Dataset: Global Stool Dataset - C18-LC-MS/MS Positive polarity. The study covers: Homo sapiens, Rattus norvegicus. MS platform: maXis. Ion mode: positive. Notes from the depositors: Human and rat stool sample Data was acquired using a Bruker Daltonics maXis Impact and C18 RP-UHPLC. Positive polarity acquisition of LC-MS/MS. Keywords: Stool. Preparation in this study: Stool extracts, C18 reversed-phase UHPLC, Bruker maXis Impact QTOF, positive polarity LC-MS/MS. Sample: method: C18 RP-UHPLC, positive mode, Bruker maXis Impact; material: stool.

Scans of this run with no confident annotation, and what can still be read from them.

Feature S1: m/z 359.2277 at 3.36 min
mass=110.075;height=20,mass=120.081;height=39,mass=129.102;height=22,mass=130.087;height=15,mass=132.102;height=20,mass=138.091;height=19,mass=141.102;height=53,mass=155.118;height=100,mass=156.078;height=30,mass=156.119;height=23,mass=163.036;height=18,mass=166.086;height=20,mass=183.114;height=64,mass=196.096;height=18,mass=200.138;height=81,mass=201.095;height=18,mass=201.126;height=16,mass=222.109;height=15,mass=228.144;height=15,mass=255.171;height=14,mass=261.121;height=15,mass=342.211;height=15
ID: Tentative composition C16H31N4O5+. A better scan would help confirm this.
Peak assignments: 120.081: C8H10N+; 129.102: C6H13N2O+; 130.087: C6H12NO2+; 132.102: C6H14NO2+; 138.091: C8H12NO+; 141.102: C7H13N2O+; 155.118: C8H15N2O+; 156.078: C6H10N3O2+; 163.036: C4H7N2O5+; 166.086: C9H12NO2+; 183.114: C9H15N2O2+; 196.096: C10H14NO3+; 200.138: C9H18N3O2+; 222.109: C7H16N3O5+; 255.171: C13H23N2O3+; 261.121: C9H17N4O5+ (loss of C7H14)

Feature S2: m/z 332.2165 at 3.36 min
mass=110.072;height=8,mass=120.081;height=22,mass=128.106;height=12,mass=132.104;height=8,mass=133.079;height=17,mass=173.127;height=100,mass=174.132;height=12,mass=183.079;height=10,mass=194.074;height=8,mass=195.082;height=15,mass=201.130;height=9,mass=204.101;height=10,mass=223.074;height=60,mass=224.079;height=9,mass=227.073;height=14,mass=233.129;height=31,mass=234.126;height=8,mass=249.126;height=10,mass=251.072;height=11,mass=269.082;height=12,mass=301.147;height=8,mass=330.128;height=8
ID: Likely formula C15H29N3O5 ([M+H]+, ion C15H30N3O5+). A better scan would help confirm this.
Peak assignments: 110.072: C5H8N3+; 120.081: C8H10N+; 132.104: C6H14NO2+; 173.127: C8H17N2O2+; 201.130: C14H17O+; 204.101: C12H14NO2+; 233.129: C13H17N2O2+ (loss of C2H13NO3); 234.126: C12H16N3O2+ (loss of C3H14O3)

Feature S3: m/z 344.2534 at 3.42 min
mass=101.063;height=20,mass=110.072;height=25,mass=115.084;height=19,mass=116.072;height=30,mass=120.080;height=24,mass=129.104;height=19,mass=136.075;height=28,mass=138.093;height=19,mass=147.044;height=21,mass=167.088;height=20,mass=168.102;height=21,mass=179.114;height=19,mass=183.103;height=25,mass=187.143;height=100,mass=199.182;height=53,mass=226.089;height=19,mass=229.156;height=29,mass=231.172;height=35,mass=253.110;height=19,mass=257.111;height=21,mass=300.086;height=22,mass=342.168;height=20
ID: Tentative composition C17H34N3O4+. A better scan would help confirm this.
Peak assignments: 110.072: C5H8N3+; 116.072: C5H10NO2+; 120.080: C8H10N+; 129.104: C6H13N2O+; 136.075: C8H10NO+; 147.044: C9H7O2+; 168.102: C9H14NO2+; 183.103: C10H15O3+; 187.143: C9H19N2O2+; 199.182: C11H23N2O+; 229.156: C11H21N2O3+; 231.172: C11H23N2O3+
Structure candidates for C17H33N3O4 [M+H]+, most likely first: Val-Ile-Ile, CCC(C)C(NC(=O)C(NC(=O)C(N)C(C)C)C(C)CC)C(=O)O, p=0.15; Val-Leu-Ile, CCC(C)C(NC(=O)C(CC(C)C)NC(=O)C(N)C(C)C)C(=O)O, p=0.10; Val-Ile-Leu, CCC(C)C(NC(=O)C(N)C(C)C)C(=O)NC(CC(C)C)C(=O)O, p=0.06; none of these, p=0.69

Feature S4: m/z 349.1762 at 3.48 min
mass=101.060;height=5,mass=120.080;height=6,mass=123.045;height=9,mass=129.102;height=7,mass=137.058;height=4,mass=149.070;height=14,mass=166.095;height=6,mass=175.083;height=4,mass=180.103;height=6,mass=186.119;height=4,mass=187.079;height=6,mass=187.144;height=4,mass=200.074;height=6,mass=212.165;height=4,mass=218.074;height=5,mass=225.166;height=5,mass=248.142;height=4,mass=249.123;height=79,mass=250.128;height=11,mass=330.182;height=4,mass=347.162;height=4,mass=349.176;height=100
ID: Likely formula C18H24N2O5 ([M+H]+, ion C18H25N2O5+). A better scan would help confirm this.
Peak assignments: 101.060: C5H9O2+; 120.080: C8H10N+; 123.045: C7H7O2+; 129.102: C6H13N2O+; 180.103: C10H14NO2+; 187.144: C9H19N2O2+; 212.165: C12H22NO2+; 225.166: C17H21+; 249.123: C13H17N2O3+; 349.176: precursor

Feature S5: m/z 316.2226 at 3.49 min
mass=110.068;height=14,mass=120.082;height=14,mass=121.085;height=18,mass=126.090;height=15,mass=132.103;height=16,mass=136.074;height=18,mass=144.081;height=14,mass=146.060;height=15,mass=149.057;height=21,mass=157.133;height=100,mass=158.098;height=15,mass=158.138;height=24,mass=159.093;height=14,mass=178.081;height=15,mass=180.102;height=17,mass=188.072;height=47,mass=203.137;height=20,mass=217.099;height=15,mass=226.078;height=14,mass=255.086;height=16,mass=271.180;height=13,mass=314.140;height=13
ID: Tentative composition C15H30N3O4+. A better scan would help confirm this. Much of the strong signal is not assigned to this ion.

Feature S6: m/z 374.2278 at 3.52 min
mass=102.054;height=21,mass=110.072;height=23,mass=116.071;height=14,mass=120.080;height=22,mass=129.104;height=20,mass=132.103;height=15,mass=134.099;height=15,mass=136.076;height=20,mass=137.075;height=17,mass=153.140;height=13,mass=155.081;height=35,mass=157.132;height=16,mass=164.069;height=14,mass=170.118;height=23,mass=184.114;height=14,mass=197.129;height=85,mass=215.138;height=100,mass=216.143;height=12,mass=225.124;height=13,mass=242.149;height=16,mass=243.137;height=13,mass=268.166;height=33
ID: Tentative composition C17H32N3O6+. A better scan would help confirm this.
Peak assignments: 102.054: C4H8NO2+; 110.072: C5H8N3+; 116.071: C5H10NO2+; 120.080: C8H10N+; 132.103: C6H14NO2+; 136.076: C8H10NO+; 153.140: C9H17N2+; 155.081: C7H11N2O2+; 170.118: C9H16NO2+; 184.114: C13H14N+; 197.129: C10H17N2O2+; 215.138: C10H19N2O3+; 225.124: C11H17N2O3+; 242.149: C11H20N3O3+; 268.166: C13H22N3O3+
Structure candidates for C17H31N3O6 [M+H]+, most likely first: Glu-Leu-Leu, CC(C)CC(NC(=O)C(CC(C)C)NC(=O)C(N)CCC(=O)O)C(=O)O, p=0.06; Glu-Leu-Ile, CCC(C)C(NC(=O)C(CC(C)C)NC(=O)C(N)CCC(=O)O)C(=O)O, p=0.04; CC(C)CC(NC(=O)C(CC(C)C)NC(=O)CCC(N)C(=O)O)C(=O)O, p=0.04; Glu-Ile-Leu, CCC(C)C(NC(=O)C(N)CCC(=O)O)C(=O)NC(CC(C)C)C(=O)O, p=0.04; none of these, p=0.82

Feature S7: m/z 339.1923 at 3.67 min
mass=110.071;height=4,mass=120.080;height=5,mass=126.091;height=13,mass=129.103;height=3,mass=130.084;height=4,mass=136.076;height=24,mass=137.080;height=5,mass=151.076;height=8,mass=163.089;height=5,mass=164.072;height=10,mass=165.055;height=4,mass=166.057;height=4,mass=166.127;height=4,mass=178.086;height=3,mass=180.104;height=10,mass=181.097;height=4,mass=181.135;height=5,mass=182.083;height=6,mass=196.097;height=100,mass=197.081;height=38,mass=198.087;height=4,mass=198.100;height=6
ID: Tentative composition C17H27N2O5+. This ion alone may not settle the call.
Peak assignments: 120.080: C8H10N+; 126.091: C7H12NO+; 136.076: C8H10NO+; 151.076: C9H11O2+; 164.072: C9H10NO2+; 165.055: C9H9O3+; 180.104: C10H14NO2+; 181.135: C10H17N2O+; 182.083: C9H12NO3+; 196.097: C10H14NO3+; 197.081: C10H13O4+

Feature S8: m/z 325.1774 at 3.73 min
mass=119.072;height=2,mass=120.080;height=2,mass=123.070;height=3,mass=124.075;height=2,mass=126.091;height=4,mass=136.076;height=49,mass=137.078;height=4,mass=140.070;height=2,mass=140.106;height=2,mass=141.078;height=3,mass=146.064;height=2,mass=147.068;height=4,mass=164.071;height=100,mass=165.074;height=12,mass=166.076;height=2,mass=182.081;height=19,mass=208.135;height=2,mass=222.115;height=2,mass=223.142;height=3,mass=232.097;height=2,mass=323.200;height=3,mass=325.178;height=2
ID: Tentative composition C16H25N2O5+. This spectrum alone may not be enough to confirm it.
Peak assignments: 136.076: C8H10NO+; 164.071: C9H10NO2+; 182.081: C9H12NO3+; 325.178: precursor
